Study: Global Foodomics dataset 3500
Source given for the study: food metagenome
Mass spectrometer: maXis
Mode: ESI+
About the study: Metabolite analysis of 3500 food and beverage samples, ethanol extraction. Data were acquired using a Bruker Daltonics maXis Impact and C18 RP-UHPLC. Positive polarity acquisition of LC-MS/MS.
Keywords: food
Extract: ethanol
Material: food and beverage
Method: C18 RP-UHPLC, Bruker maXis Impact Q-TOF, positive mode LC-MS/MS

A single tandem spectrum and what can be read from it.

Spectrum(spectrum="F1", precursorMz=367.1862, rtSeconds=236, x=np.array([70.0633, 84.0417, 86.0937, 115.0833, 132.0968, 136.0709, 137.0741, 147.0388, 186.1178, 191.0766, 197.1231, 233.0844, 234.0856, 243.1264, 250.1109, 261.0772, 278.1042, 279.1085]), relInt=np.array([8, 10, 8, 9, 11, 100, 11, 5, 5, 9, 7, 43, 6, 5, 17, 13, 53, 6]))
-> The ion is C18H27N2O6+. This scan alone may not settle the call. Some main peaks are unassigned, so the spectrum may be mixed.
